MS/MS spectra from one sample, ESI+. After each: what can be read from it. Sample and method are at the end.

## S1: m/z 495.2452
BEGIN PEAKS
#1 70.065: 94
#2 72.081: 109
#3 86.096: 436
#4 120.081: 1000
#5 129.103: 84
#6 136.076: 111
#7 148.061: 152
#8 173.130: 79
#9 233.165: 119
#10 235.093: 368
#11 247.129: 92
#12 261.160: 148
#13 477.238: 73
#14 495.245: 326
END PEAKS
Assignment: Fragments with one fitting formula: 120.081 C8H10N+, 86.096 C5H12N+, 72.081 C4H10N+, 70.065 C4H8N+. Candidate ion formulas, none certain: C28H35N2O6+ (score 0.09, explains 100%). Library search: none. Eluted at 4.7 min.

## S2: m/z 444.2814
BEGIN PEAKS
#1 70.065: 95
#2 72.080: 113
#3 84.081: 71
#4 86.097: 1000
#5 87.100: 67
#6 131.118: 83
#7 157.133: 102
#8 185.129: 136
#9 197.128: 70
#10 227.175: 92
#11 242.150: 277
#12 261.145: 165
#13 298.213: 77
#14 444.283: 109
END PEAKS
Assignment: Best ion formula, uncertain: C20H38N5O6+. Confidence 0.69. Eluted at 4.8 min.
Assigned peaks: 444.283 C20H38N5O6+ (precursor); 298.213 C15H28N3O3+; 261.145 C11H21N2O5+; 242.150 C11H20N3O3+; 227.175 C12H23N2O2+; 197.128 C10H17N2O2+; 185.129 C9H17N2O2+; 157.133 C8H17N2O+; 131.118 C6H15N2O+; 86.097 C5H12N+; 84.081 C5H10N+; 72.080 C4H10N+; 70.065 C4H8N+

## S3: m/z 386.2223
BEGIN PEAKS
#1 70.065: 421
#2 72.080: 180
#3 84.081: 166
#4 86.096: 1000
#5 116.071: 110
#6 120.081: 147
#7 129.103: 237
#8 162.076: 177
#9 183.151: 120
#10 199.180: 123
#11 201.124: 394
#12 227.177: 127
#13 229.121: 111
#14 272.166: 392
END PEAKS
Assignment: Fragments with one fitting formula: 120.081 C8H10N+, 116.071 C5H10NO2+, 86.096 C5H12N+, 84.081 C5H10N+, 72.080 C4H10N+, 70.065 C4H8N+. No confident formula. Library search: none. Eluted at 4.9 min.

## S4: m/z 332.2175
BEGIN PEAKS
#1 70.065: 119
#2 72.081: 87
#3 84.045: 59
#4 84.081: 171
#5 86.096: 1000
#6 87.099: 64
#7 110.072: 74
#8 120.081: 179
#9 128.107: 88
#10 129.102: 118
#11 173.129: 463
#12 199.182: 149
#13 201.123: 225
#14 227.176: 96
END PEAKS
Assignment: C15H30N3O5+; most likely C15H29N3O5 as [M+H]+. No structure assigned. This scan alone may not settle the call. Confidence 0.92. Eluted at 5.1 min.
Ranked candidates for C15H29N3O5 [M+H]+: Ile-Ser-Ile, CCC(C)C(N)C(=O)NC(CO)C(=O)NC(C(=O)O)C(C)CC, p=10%; Leu-Ser-Leu, CC(C)CC(N)C(=O)NC(CO)C(=O)NC(CC(C)C)C(=O)O, p=5%; Ile-Ser-Leu, CCC(C)C(N)C(=O)NC(CO)C(=O)NC(CC(C)C)C(=O)O, p=4%; Leu-Ser-Ile, CCC(C)C(NC(=O)C(CO)NC(=O)C(N)CC(C)C)C(=O)O, p=4%; not listed, p=77%
Assigned peaks: 227.176 C12H23N2O2+; 201.123 C9H17N2O3+; 199.182 C11H23N2O+; 173.129 C8H17N2O2+; 129.102 C6H13N2O+; 128.107 C7H14NO+; 120.081 C8H10N+; 110.072 C5H8N3+; 86.096 C5H12N+; 84.081 C5H10N+; 84.045 C4H6NO+; 72.081 C4H10N+; 70.065 C4H8N+

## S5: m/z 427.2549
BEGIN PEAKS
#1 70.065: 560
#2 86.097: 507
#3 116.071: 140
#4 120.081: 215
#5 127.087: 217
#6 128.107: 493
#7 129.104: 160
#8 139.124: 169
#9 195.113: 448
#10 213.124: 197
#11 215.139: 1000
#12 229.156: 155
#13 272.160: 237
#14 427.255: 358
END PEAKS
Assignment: C20H35N4O6+; most likely C20H34N4O6 as [M+H]+. No structure assigned. Confidence 0.86. Eluted at 5.3 min.
Ranked candidates for C20H34N4O6 [M+H]+: CC(=O)NC(CC(C)C)C(=O)NCC(=O)N1CCCC1C(=O)NC(C(=O)O)C(C)C (in silico), p=12%; not listed, p=88%
Assigned peaks: 427.255 C20H35N4O6+ (precursor); 272.160 C12H22N3O4+; 229.156 C11H21N2O3+; 215.139 C10H19N2O3+; 213.124 C10H17N2O3+; 195.113 C10H15N2O2+; 139.124 C8H15N2+; 128.107 C7H14NO+; 127.087 C6H11N2O+; 120.081 C8H10N+; 116.071 C5H10NO2+; 86.097 C5H12N+; 70.065 C4H8N+

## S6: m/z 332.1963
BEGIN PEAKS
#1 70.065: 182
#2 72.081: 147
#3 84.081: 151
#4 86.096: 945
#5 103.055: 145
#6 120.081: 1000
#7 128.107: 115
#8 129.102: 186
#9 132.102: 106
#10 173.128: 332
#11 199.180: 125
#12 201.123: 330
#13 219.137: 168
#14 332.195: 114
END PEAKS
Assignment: Best ion formula, uncertain: C18H26N3O3+. Confidence 0.66. Eluted at 5.3 min.
Assigned peaks: 332.195 C18H26N3O3+ (precursor); 219.137 C14H19O2+; 201.123 C9H17N2O3+; 173.128 C8H17N2O2+; 132.102 C6H14NO2+; 129.102 C6H13N2O+; 128.107 C7H14NO+; 120.081 C8H10N+; 103.055 C8H7+; 86.096 C5H12N+; 84.081 C5H10N+; 72.081 C4H10N+; 70.065 C4H8N+

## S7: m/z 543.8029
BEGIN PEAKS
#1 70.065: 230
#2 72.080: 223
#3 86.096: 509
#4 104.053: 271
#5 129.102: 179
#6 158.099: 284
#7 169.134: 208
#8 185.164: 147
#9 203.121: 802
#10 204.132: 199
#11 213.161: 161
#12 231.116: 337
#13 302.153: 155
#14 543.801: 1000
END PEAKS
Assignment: Fragments with one fitting formula: 86.096 C5H12N+, 72.080 C4H10N+, 70.065 C4H8N+. No confident formula. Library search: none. Eluted at 5.4 min.

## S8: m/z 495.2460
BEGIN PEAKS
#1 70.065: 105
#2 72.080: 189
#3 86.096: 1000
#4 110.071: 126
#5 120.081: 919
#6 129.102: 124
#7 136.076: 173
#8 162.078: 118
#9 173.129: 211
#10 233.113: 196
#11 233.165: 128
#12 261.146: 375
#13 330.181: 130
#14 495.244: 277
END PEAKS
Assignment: Best ion formula, uncertain: C23H35N4O8+. Confidence 0.56. Eluted at 5.7 min.
Assigned peaks: 495.244 C23H35N4O8+ (precursor); 330.181 C18H24N3O3+; 261.146 C11H21N2O5+; 233.165 C14H21N2O+; 233.113 C9H17N2O5+; 173.129 C8H17N2O2+; 136.076 C8H10NO+; 129.102 C6H13N2O+; 120.081 C8H10N+; 110.071 C5H8N3+; 86.096 C5H12N+; 72.080 C4H10N+; 70.065 C4H8N+

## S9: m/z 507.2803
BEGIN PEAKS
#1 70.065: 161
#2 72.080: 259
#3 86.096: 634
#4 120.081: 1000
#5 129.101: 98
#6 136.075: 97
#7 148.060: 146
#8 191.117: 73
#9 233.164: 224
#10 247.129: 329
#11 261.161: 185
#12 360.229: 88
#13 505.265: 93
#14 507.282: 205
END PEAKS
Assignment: Best ion formula, uncertain: C25H39N4O7+. Confidence 0.80. Eluted at 5.8 min.
Assigned peaks: 507.282 C25H39N4O7+ (precursor); 360.229 C20H30N3O3+; 261.161 C15H21N2O2+; 247.129 C10H19N2O5+; 233.164 C14H21N2O+; 191.117 C11H15N2O+; 148.060 C5H10NO4+; 136.075 C8H10NO+; 129.101 C6H13N2O+; 120.081 C8H10N+; 86.096 C5H12N+; 72.080 C4H10N+; 70.065 C4H8N+

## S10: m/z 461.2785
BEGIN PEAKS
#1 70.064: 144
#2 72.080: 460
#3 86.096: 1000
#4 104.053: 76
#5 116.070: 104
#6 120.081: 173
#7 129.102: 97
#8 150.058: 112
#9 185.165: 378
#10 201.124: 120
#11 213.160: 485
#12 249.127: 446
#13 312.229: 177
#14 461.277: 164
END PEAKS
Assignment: C21H41N4O5S+; most likely C21H40N4O5S as [M+H]+. No structure assigned. Confidence 0.87. Eluted at 5.9 min.
Assigned peaks: 461.277 C21H41N4O5S+ (precursor); 312.229 C16H30N3O3+; 213.160 C11H21N2O2+; 201.124 C9H17N2O3+; 185.165 C10H21N2O+; 150.058 C5H12NO2S+; 129.102 C6H13N2O+; 120.081 C8H10N+; 116.070 C5H10NO2+; 104.053 C4H10NS+; 86.096 C5H12N+; 72.080 C4H10N+; 70.064 C4H8N+

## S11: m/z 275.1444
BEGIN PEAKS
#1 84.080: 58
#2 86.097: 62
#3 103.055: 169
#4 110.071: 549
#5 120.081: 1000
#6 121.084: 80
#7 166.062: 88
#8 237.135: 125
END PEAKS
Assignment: Fragments with one fitting formula: 103.055 C8H7+, 86.097 C5H12N+. No confident formula. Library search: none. Eluted at 6.1 min.

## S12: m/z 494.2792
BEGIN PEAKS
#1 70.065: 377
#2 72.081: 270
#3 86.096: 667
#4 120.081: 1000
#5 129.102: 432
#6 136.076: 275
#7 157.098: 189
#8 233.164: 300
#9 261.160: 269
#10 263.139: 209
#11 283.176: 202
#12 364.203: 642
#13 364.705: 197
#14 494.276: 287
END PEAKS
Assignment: Fragments with one fitting formula: 120.081 C8H10N+, 86.096 C5H12N+, 72.081 C4H10N+, 70.065 C4H8N+. No confident formula. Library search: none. Eluted at 6.1 min.

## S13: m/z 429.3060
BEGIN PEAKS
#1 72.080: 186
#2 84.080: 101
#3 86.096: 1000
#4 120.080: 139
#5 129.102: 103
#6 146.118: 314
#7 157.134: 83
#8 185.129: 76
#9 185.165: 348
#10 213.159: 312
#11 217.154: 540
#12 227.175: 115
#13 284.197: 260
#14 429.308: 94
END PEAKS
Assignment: C21H41N4O5+; most likely C21H40N4O5 as [M+H]+. No structure assigned. Confidence 0.82. Eluted at 7.1 min.
Assigned peaks: 429.308 C21H41N4O5+ (precursor); 284.197 C14H26N3O3+; 227.175 C12H23N2O2+; 217.154 C10H21N2O3+; 213.159 C11H21N2O2+; 185.165 C10H21N2O+; 185.129 C9H17N2O2+; 157.134 C8H17N2O+; 146.118 C7H16NO2+; 129.102 C6H13N2O+; 120.080 C8H10N+; 86.096 C5H12N+; 84.080 C5H10N+; 72.080 C4H10N+

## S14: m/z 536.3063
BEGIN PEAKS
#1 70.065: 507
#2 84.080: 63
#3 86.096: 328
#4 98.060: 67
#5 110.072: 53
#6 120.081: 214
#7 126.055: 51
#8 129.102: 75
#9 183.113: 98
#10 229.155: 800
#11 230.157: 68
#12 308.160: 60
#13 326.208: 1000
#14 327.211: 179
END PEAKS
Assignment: Best ion formula, uncertain: C26H42N5O7+. Confidence 0.66. Eluted at 7.4 min.
Assigned peaks: 326.208 C16H28N3O4+; 308.160 C15H22N3O4+; 229.155 C11H21N2O3+; 183.113 C9H15N2O2+; 129.102 C6H13N2O+; 126.055 C6H8NO2+; 120.081 C8H10N+; 110.072 C5H8N3+; 98.060 C5H8NO+; 86.096 C5H12N+; 84.080 C5H10N+; 70.065 C4H8N+

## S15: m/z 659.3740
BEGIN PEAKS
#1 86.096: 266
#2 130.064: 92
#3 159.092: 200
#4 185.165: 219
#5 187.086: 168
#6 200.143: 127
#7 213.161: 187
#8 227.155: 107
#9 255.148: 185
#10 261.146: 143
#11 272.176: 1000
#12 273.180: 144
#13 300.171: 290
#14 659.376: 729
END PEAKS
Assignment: Fragments with one fitting formula: 86.096 C5H12N+. No confident formula. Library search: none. Eluted at 7.4 min.

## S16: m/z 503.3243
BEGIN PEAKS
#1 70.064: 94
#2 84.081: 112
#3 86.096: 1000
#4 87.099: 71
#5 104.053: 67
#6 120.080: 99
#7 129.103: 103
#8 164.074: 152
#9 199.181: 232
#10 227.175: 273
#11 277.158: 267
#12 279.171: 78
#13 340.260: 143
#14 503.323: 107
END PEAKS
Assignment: Fragments with one fitting formula: 120.080 C8H10N+, 86.096 C5H12N+, 84.081 C5H10N+, 70.064 C4H8N+. No confident formula. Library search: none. Eluted at 7.8 min.

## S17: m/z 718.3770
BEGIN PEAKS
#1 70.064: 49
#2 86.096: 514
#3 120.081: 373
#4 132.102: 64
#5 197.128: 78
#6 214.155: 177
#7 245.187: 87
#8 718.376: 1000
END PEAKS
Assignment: Fragments with one fitting formula: 120.081 C8H10N+, 86.096 C5H12N+, 70.064 C4H8N+. No confident formula. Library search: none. Eluted at 8.2 min.

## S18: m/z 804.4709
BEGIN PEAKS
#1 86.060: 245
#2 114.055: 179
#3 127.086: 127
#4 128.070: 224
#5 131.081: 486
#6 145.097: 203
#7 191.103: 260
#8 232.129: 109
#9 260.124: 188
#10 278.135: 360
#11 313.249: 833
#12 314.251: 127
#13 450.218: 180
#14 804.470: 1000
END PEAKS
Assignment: Likely Amphibactin T, CCCCCCCCCCCC(=O)NC(CCCN(O)C(C)=O)C(=O)NC(CCCN(O)C(C)=O)C(=O)NC(CO)C(=O)NC(CCCN(O)C(C)=O)C(=O)O or a close isomer (C36H65N7O13, [M+H]+). Likely class: Carboxylic acids and derivatives. Confidence 0.70. Eluted at 10.1 min.
Ranked candidates for C36H65N7O13 [M+H]+: Amphibactin T, CCCCCCCCCCCC(=O)NC(CCCN(O)C(C)=O)C(=O)NC(CCCN(O)C(C)=O)C(=O)NC(CO)C(=O)NC(CCCN(O)C(C)=O)C(=O)O, p=70%; not listed, p=30%
Assigned peaks: 804.470 C36H66N7O13+ (precursor); 313.249 C17H33N2O3+; 145.097 C6H13N2O2+; 131.081 C5H11N2O2+; 128.070 C6H10NO2+; 127.086 C6H11N2O+; 114.055 C5H8NO2+; 86.060 C4H8NO+

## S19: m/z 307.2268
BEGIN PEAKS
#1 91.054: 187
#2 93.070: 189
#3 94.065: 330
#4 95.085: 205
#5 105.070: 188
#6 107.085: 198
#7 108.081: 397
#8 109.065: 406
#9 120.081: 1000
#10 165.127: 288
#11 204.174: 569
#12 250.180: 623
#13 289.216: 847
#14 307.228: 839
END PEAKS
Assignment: Precursor loses H2O to 289.216. Fragments with one fitting formula: 105.070 C8H9+, 95.085 C7H11+, 94.065 C6H8N+, 93.070 C7H9+, 91.054 C7H7+. No confident formula. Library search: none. Eluted at 10.1 min.

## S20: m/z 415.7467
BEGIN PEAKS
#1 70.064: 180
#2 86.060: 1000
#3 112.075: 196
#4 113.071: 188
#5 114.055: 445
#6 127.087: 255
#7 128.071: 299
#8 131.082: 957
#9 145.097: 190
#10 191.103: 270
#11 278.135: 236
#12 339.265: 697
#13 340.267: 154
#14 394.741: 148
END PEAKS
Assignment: Fragments with one fitting formula: 114.055 C5H8NO2+, 113.071 C5H9N2O+, 86.060 C4H8NO+, 70.064 C4H8N+. No confident formula. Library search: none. Eluted at 10.4 min.

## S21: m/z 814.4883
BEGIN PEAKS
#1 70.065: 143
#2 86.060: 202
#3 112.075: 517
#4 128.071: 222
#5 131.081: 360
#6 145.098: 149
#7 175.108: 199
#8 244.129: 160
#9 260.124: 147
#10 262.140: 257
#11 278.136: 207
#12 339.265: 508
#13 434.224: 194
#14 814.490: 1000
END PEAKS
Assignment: Fragments with one fitting formula: 86.060 C4H8NO+, 70.065 C4H8N+. No confident formula. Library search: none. Eluted at 10.5 min.

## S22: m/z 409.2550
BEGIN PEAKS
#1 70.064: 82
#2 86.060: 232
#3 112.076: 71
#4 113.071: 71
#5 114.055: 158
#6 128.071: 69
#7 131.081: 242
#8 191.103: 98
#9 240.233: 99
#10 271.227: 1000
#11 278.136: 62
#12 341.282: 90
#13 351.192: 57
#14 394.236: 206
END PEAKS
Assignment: Fragments with one fitting formula: 114.055 C5H8NO2+, 113.071 C5H9N2O+, 86.060 C4H8NO+, 70.064 C4H8N+. No confident formula. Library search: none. Eluted at 10.8 min.

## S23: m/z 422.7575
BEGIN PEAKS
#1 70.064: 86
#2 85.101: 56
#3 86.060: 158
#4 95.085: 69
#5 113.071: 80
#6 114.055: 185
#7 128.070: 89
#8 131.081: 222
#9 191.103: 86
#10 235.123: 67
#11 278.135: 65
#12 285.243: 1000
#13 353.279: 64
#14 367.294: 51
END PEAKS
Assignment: Fragments with one fitting formula: 114.055 C5H8NO2+, 113.071 C5H9N2O+, 95.085 C7H11+, 86.060 C4H8NO+, 85.101 C6H13+, 70.064 C4H8N+. No confident formula. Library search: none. Eluted at 11.3 min.

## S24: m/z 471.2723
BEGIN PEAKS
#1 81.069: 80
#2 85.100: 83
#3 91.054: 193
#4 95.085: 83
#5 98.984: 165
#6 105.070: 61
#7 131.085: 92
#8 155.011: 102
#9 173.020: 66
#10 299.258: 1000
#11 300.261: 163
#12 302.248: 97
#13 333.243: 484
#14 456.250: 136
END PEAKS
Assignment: A weak lead: LPG 15:0, C21H43O9P, [M+H]+. Confidence 0.61. Eluted at 11.4 min.
Assigned peaks: 299.258 C18H35O3+; 173.020 C3H10O6P+; 155.011 C3H8O5P+; 131.085 C10H11+; 105.070 C8H9+; 98.984 H4O4P+; 95.085 C7H11+; 91.054 C7H7+; 85.100 C6H13+; 81.069 C6H9+

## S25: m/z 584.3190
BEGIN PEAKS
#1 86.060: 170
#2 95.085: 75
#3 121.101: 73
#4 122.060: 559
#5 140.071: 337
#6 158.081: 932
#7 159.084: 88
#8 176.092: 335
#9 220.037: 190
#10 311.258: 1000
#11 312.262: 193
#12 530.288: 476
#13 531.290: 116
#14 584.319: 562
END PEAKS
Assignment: C26H51NO11P+; most likely C26H50NO11P as [M+H]+. No structure assigned. Confidence 0.71. Eluted at 11.7 min.
Assigned peaks: 584.319 C26H51NO11P+ (precursor); 530.288 C26H45NO8P+; 311.258 C19H35O3+; 220.037 C7H11NO5P+; 176.092 C7H14NO4+; 158.081 C7H12NO3+; 140.071 C7H10NO2+; 122.060 C7H8NO+; 121.101 C9H13+; 95.085 C7H11+; 86.060 C4H8NO+

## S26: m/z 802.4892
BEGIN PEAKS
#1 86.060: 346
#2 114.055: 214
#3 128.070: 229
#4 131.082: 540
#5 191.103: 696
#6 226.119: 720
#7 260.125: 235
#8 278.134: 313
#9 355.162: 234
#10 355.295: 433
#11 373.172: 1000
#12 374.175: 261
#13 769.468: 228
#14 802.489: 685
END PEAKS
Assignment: Fragments with one fitting formula: 114.055 C5H8NO2+, 86.060 C4H8NO+. No confident formula. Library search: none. Eluted at 11.7 min.

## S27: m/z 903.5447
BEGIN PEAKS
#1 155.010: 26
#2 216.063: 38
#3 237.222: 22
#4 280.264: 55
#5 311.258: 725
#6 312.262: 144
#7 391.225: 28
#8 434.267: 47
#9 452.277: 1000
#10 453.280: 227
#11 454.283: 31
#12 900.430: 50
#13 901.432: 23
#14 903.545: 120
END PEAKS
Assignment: Best ion formula, uncertain: C42H85N2O14P2+. Confidence 0.82. Eluted at 12.0 min.
Assigned peaks: 903.545 C42H85N2O14P2+ (precursor); 311.258 C19H35O3+; 280.264 C18H34NO+

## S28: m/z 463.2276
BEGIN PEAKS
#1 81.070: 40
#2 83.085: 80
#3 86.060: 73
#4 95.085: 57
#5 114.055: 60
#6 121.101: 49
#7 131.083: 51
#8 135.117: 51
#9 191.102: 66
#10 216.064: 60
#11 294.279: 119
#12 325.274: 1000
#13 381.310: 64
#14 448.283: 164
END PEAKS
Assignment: Fragments with one fitting formula: 135.117 C10H15+, 114.055 C5H8NO2+, 86.060 C4H8NO+, 83.085 C6H11+. No confident formula. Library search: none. Eluted at 12.5 min.

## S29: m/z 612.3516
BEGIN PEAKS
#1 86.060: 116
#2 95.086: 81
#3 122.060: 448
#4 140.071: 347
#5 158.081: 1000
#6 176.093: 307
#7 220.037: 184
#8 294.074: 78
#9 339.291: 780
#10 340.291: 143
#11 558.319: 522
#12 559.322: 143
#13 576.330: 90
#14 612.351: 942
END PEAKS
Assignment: Precursor loses 3 H2O to 558.319. Fragments with one fitting formula: 95.086 C7H11+, 86.060 C4H8NO+. No confident formula. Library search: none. Eluted at 12.8 min.

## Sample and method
Source: Vibrio coralliilyticus
Mass spectrometer: impact II
Extract: dried (lyophilized) material
Material: bacterial culture from coral isolate
